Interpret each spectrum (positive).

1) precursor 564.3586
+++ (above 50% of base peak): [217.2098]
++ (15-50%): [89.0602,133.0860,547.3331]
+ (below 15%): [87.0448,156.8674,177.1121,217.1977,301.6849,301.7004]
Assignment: The ion is C24H54NO13+. Likely class: Organooxygen compounds. Confidence 0.96. It comes off at 236 s.
Assigned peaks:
  m/z 87.0448 C4H7O2+
  m/z 89.0602 C4H9O2+
  m/z 133.0860 C6H13O3+
  m/z 177.1121 C8H17O4+
  m/z 547.3331 C24H51O13+ (NH3 lost)

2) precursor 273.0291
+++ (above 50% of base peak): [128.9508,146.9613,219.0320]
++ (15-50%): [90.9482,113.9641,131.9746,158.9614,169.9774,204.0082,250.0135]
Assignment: Reads as inorganic or metal-containing ion. Confidence 0.80. It comes off at 236 s.

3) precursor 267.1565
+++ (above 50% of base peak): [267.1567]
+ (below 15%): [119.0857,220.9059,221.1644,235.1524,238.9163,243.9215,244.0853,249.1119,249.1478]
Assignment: Tentative composition C13H24NaO4+. The call may need more than this one scan. It comes off at 237 s.

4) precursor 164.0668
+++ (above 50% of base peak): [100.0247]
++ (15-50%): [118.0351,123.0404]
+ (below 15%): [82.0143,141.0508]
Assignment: Probably not a sample metabolite as such: magnesium adduct ion, MgC6H10N3O+. Confidence 0.56. It comes off at 238 s.

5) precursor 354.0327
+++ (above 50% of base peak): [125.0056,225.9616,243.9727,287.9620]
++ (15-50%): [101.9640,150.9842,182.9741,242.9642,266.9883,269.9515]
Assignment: Reads as inorganic or metal-containing ion. Confidence 0.80. It comes off at 239 s.

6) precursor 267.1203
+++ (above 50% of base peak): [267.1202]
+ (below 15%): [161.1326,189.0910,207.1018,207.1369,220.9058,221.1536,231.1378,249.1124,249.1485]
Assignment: Tentative composition C12H20NaO5+. This ion alone may not settle the call. It comes off at 240 s.

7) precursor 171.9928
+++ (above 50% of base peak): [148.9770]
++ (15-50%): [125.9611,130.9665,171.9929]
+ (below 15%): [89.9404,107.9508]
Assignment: Reads as inorganic or metal-containing ion. Confidence 0.80. It comes off at 241 s.

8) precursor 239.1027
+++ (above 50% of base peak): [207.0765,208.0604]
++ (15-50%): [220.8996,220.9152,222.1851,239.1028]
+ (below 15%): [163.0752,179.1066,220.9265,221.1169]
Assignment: Tentative composition C11H15N2O4+. Confidence 0.86. It comes off at 242 s.
Assigned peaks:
  m/z 163.0752 C10H11O2+ (CH4N2O2 lost)
  m/z 207.0765 C10H11N2O3+ (CH4O lost)
  m/z 208.0604 C10H10NO4+ (CH5N lost)
  m/z 239.1028 C11H15N2O4+ precursor

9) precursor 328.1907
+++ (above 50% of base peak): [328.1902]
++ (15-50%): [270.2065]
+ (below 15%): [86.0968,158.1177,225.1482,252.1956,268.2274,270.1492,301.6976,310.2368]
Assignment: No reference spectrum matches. Formula: undetermined. Low-mass fragments fit 158.1177 C8H16NO2+, 86.0968 C5H12N+. Often a marker: 86.0968 (leucine or isoleucine immonium); isomers are possible. It comes off at 243 s.

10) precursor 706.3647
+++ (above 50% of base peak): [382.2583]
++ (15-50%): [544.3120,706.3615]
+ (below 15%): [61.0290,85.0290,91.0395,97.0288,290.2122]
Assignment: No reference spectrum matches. Ranked ion formulas (unconfirmed): C33H56NO15+, score 0.41. Neutral losses: C6H10O5 to 544.3120. It comes off at 243 s.

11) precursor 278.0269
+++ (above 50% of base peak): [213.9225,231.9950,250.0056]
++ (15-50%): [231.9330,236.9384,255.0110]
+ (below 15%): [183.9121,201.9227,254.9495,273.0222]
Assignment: Reads as metal adduct ion. Confidence 0.59. It comes off at 245 s.

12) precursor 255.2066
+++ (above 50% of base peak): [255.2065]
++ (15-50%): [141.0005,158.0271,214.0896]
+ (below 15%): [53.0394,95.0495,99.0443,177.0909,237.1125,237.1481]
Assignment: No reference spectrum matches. Formula: undetermined. Low-mass fragments fit 99.0443 C5H7O2+, 95.0495 C6H7O+. It comes off at 247 s.

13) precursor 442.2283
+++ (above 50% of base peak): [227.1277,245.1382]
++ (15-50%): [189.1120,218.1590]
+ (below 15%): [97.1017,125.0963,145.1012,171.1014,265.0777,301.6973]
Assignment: Tentatively the lipid MGMG 9:1;O2 (C18H32O11, [M+NH4]+). Confidence 0.76. It comes off at 248 s.
Assigned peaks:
  m/z 97.1017 C7H13+
  m/z 125.0963 C8H13O+
  m/z 171.1014 C9H15O3+
  m/z 189.1120 C9H17O4+
  m/z 227.1277 C12H19O4+
  m/z 245.1382 C12H21O5+

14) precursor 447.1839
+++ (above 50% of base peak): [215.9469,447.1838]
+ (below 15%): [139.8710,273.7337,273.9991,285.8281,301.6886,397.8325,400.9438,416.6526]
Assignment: The ion is C18H32NaO11+. This ion alone may not settle the call. Much of the strong signal is not assigned to this ion. It comes off at 249 s.

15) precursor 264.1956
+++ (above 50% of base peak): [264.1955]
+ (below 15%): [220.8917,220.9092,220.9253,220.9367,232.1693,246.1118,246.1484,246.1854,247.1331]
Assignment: Tentative composition C16H26NO2+. It comes off at 254 s.

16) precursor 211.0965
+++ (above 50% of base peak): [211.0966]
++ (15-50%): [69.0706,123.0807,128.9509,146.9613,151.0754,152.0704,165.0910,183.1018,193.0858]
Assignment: The ion is C11H15O4+. Confidence 0.98. It comes off at 254 s.
Assigned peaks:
  m/z 69.0706 C5H9+
  m/z 123.0807 C8H11O+ (C3H4O3 lost)
  m/z 151.0754 C9H11O2+ (C2H4O2 lost)
  m/z 165.0910 C10H13O2+ (CH2O2 lost)
  m/z 183.1018 C10H15O3+ (CO lost)
  m/z 193.0858 C11H13O3+ (H2O lost)
  m/z 211.0966 C11H15O4+ precursor

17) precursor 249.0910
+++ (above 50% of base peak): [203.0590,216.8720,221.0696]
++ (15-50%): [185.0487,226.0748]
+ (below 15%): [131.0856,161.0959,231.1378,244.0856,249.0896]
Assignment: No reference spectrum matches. Formula: undetermined. It comes off at 256 s.

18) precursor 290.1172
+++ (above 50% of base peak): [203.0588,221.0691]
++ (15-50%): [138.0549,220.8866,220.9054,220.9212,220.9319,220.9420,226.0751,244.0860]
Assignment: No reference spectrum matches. Formula: undetermined. Low-mass fragments fit 138.0549 C7H8NO2+. It comes off at 256 s.

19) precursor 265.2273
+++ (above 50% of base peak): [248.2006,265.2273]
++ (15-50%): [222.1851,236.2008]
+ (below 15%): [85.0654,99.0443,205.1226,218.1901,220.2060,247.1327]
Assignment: Tentative composition C16H29N2O+. Confidence 0.59. It comes off at 257 s.
Assigned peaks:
  m/z 85.0654 C5H9O+
  m/z 218.1901 C15H24N+ (CH5NO lost)
  m/z 220.2060 C15H26N+ (CH3NO lost)
  m/z 222.1851 C14H24NO+ (C2H5N lost)
  m/z 236.2008 C15H26NO+ (CH3N lost)
  m/z 248.2006 C16H26NO+ (NH3 lost)
  m/z 265.2273 C16H29N2O+ precursor

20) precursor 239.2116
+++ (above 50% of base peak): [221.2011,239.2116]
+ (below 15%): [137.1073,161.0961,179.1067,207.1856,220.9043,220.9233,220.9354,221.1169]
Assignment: Ion C14H27N2O+, likely [M+H]+ of C14H26N2O; structure open. A better scan would help confirm this. Confidence 0.88. It comes off at 257 s.
Assigned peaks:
  m/z 137.1073 C8H13N2+
  m/z 207.1856 C13H23N2+ (CH4O lost)
  m/z 221.2011 C14H25N2+ (H2O lost)
  m/z 239.2116 C14H27N2O+ precursor

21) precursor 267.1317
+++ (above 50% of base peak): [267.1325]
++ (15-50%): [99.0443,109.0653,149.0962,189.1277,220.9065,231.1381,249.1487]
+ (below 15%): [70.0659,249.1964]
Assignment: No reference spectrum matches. Formula: undetermined. Low-mass fragments fit 109.0653 C7H9O+, 99.0443 C5H7O2+. It comes off at 259 s.

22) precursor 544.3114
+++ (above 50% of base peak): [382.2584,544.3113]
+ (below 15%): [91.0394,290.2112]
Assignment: Tentative composition C27H46NO10+. Confidence 0.68. It comes off at 259 s.
Assigned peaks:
  m/z 290.2112 C18H28NO2+
  m/z 382.2584 C21H36NO5+
  m/z 544.3113 C27H46NO10+ precursor

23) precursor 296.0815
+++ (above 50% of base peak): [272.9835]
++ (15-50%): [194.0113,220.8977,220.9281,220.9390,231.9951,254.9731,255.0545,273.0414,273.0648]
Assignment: Probably not a sample metabolite as such: iron adduct ion, FeC9H23N3O2Cl+. Confidence 0.65. It comes off at 260 s.

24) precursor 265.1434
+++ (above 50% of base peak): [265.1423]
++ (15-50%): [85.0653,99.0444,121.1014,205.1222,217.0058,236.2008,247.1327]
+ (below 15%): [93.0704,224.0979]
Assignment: The ion is C15H21O4+. Confidence 1.00. It comes off at 260 s.
Assigned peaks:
  m/z 85.0653 C5H9O+
  m/z 93.0704 C7H9+
  m/z 99.0444 C5H7O2+
  m/z 121.1014 C9H13+
  m/z 205.1222 C13H17O2+ (C2H4O2 lost)
  m/z 247.1327 C15H19O3+ (H2O lost)
  m/z 265.1423 C15H21O4+ precursor

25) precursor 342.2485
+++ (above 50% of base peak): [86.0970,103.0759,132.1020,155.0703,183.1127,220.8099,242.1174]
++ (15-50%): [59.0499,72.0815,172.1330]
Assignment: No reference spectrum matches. Formula: undetermined. Low-mass fragments fit 132.1020 C6H14NO2+, 103.0759 C5H11O2+, 86.0970 C5H12N+. Often a marker: 86.0970 (leucine or isoleucine immonium); isomers are possible. It comes off at 261 s.

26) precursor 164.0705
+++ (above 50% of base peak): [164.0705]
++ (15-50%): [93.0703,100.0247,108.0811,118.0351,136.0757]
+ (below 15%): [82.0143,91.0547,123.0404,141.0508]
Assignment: The ion is C9H10NO2+. A better scan would help confirm this. It comes off at 261 s.

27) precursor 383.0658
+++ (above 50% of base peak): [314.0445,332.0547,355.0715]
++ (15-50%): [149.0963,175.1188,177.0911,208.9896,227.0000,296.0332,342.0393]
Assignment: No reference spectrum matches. Formula: undetermined. Neutral losses: CO to 355.0715. Low-mass fragments fit 149.0963 C10H13O+. It comes off at 262 s.

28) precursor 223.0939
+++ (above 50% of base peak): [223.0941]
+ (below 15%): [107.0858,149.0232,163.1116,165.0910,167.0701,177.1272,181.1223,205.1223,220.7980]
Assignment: Tentative composition C10H16NaO4+. A better scan would help confirm this. It comes off at 264 s.

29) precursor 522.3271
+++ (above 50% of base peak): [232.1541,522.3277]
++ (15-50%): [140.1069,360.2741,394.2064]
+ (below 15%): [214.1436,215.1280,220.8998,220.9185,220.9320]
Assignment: Ion C25H48NO10+, likely [M+H]+ of C25H47NO10; structure open. Confidence 0.84. It comes off at 267 s.
Assigned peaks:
  m/z 140.1069 C8H14NO+
  m/z 214.1436 C11H20NO3+
  m/z 215.1280 C11H19O4+
  m/z 232.1541 C11H22NO4+
  m/z 360.2741 C19H38NO5+
  m/z 522.3277 C25H48NO10+ precursor

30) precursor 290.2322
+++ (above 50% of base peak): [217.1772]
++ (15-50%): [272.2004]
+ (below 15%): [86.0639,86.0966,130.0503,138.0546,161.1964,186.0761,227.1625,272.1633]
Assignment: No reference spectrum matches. Formula: undetermined. Low-mass fragments fit 86.0966 C5H12N+. It comes off at 267 s.

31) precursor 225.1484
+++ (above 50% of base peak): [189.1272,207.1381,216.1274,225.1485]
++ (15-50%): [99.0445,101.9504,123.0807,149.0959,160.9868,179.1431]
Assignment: Ion C13H21O3+, likely [M+H]+ of C13H20O3; structure open. Confidence 0.85. It comes off at 268 s.
Assigned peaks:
  m/z 99.0445 C5H7O2+
  m/z 123.0807 C8H11O+
  m/z 149.0959 C10H13O+ (C3H8O2 lost)
  m/z 179.1431 C12H19O+ (CH2O2 lost)
  m/z 189.1272 C13H17O+ (2 H2O lost)
  m/z 207.1381 C13H19O2+ (H2O lost)
  m/z 225.1485 C13H21O3+ precursor

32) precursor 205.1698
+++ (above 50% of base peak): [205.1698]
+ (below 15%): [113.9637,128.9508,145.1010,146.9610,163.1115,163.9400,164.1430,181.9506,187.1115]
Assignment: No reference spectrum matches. Formula: undetermined. Low-mass fragments fit 145.1010 C11H13+. It comes off at 272 s.

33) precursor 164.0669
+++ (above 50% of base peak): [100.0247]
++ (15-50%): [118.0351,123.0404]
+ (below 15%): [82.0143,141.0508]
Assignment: Probably not a sample metabolite as such: magnesium adduct ion, MgC6H10N3O+. Confidence 0.56. It comes off at 273 s.

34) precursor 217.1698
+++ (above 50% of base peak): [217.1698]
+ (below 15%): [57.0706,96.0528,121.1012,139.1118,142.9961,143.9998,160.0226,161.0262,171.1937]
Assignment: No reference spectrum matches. Formula: undetermined. Low-mass fragments fit 121.1012 C9H13+. It comes off at 276 s.

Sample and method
Species named by the depositors: Synechococcus and Environmental
Mass spectrometer: Q-Exactive HF
Preparation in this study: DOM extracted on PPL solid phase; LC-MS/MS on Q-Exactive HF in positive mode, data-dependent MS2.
Method: Q-Exactive HF, positive mode, MS2
Dataset: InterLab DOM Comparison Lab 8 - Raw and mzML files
Tags: InterLab DOM Samples
